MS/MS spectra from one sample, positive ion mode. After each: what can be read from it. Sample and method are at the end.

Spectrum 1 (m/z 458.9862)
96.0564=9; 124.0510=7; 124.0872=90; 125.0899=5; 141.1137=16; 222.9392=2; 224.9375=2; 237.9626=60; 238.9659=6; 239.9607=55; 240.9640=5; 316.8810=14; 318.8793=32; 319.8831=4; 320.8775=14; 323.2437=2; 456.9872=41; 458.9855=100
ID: Likely inorganic or metal-containing ion. It comes off at 408 s.

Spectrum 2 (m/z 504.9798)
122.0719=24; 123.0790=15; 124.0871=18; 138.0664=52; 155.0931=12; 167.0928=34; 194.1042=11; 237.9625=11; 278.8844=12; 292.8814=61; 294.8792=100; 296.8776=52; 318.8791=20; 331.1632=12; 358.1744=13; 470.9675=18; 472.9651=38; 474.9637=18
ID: Small ions: 167.0928 C7H11N4O+, 155.0931 C6H11N4O+, 138.0664 C6H8N3O+, 124.0871 C6H10N3+. No formula scored well. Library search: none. It comes off at 408 s.

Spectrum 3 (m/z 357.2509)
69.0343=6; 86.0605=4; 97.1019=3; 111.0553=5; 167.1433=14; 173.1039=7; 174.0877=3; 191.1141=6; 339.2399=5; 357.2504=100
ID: Precursor loses H2O to 339.2399. Small ions: 174.0877 C6H12N3O3+, 167.1433 C11H19O+, 111.0553 C5H7N2O+, 86.0605 C4H8NO+. No formula scored well. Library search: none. It comes off at 409 s.

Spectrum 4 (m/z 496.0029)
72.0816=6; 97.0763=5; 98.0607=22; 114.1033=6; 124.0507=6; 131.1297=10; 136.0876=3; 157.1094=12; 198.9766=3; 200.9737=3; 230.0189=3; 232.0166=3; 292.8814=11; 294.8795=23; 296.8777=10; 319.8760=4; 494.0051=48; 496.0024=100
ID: Small ions: 124.0507 C5H6N3O+, 97.0763 C5H9N2+. No formula scored well. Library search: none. It comes off at 409 s.

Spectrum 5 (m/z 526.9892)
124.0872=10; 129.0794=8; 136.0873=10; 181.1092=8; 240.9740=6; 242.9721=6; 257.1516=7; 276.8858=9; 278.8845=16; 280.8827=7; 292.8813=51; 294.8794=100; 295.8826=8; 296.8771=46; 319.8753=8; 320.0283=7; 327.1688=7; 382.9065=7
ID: Small ions: 136.0873 C7H10N3+, 124.0872 C6H10N3+. No formula scored well. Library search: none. It comes off at 410 s.

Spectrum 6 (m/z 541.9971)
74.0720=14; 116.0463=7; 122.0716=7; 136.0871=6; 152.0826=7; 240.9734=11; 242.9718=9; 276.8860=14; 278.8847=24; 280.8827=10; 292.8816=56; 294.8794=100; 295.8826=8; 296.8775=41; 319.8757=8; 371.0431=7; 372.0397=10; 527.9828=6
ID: Small ions: 136.0871 C7H10N3+, 122.0716 C6H8N3+. No formula scored well. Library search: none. It comes off at 410 s.

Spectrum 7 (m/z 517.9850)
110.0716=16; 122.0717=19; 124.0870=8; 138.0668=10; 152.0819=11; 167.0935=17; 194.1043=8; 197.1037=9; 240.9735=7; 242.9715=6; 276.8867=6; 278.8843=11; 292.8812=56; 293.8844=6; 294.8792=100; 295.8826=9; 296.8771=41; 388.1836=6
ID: Small ions: 152.0819 C7H10N3O+, 124.0870 C6H10N3+, 110.0716 C5H8N3+. Possible markers: 110.0716 (histidine immonium). No formula scored well. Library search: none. It comes off at 410 s.

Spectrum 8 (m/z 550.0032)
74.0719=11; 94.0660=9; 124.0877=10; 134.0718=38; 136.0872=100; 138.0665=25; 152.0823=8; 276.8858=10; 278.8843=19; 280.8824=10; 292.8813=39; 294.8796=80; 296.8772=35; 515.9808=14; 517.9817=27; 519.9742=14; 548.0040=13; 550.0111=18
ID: Small ions: 138.0665 C6H8N3O+, 136.0872 C7H10N3+. No formula scored well. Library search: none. It comes off at 419 s.

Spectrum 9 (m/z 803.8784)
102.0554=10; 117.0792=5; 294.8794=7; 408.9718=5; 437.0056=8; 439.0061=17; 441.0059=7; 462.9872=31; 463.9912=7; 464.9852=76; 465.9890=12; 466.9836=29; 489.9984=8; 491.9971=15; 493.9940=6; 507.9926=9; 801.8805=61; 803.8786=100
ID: Small ions: 102.0554 C4H8NO2+. No formula scored well. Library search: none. It comes off at 420 s.

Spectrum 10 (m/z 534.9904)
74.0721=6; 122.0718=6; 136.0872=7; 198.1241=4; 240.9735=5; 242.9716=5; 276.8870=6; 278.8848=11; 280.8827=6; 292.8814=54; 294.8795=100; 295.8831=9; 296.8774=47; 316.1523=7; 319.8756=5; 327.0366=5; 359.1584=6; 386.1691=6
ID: Likely inorganic or metal-containing ion. It comes off at 420 s.

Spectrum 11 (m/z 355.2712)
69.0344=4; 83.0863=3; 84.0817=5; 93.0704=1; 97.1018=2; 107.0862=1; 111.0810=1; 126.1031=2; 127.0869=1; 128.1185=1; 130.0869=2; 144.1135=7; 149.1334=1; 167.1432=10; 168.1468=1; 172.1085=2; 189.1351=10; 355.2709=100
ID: C18H35N4O3+; most likely C18H34N4O3 as [M+H]+. No structure assigned. Class: Carboxylic acids and derivatives. It comes off at 420 s.
Annotated peaks: 355.2709 = C18H35N4O3+ (precursor); 189.1351 = C7H17N4O2+; 172.1085 = C7H14N3O2+; 167.1432 = C11H19O+; 144.1135 = C6H14N3O+; 130.0869 = C6H12NO2+; 128.1185 = C6H14N3+; 127.0869 = C6H11N2O+; 126.1031 = C6H12N3+; 111.0810 = C7H11O+; 107.0862 = C8H11+; 97.1018 = C7H13+; 93.0704 = C7H9+; 84.0817 = C5H10N+; 83.0863 = C6H11+

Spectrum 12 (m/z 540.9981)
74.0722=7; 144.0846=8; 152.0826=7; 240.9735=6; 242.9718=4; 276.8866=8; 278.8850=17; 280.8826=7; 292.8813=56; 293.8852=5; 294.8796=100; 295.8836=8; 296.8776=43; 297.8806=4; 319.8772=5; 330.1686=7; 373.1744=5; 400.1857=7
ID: Likely inorganic or metal-containing ion. It comes off at 421 s.

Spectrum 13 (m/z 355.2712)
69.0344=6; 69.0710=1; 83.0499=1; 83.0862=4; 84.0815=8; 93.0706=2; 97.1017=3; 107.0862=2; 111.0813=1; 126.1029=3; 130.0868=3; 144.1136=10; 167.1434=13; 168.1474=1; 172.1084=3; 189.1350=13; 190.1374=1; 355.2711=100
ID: C18H35N4O3+; most likely C18H34N4O3 as [M+H]+. No structure assigned. Class: Carboxylic acids and derivatives. It comes off at 421 s.
Annotated peaks: 355.2711 = C18H35N4O3+ (precursor); 189.1350 = C7H17N4O2+; 172.1084 = C7H14N3O2+; 167.1434 = C11H19O+; 144.1136 = C6H14N3O+; 130.0868 = C6H12NO2+; 126.1029 = C6H12N3+; 111.0813 = C7H11O+; 107.0862 = C8H11+; 97.1017 = C7H13+; 93.0706 = C7H9+; 84.0815 = C5H10N+; 83.0862 = C6H11+; 83.0499 = C5H7O+; 69.0344 = C4H5O+

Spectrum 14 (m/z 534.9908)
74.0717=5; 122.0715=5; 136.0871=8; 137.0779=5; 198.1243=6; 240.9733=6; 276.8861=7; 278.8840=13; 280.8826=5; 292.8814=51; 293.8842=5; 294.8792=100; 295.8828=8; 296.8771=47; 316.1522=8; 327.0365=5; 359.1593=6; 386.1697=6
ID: Likely inorganic or metal-containing ion. It comes off at 421 s.

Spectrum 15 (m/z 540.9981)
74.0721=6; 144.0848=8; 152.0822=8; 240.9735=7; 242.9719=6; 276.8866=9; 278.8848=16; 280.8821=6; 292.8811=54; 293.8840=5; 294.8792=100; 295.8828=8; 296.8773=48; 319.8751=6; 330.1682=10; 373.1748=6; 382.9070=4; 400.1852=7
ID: Likely inorganic or metal-containing ion. It comes off at 422 s.

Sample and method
Source: Aplysina (sponge)
Material: frozen sponge tissue
Method: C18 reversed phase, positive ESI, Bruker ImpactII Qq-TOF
Extract: dichloromethane-methanol (1:1)
Dataset: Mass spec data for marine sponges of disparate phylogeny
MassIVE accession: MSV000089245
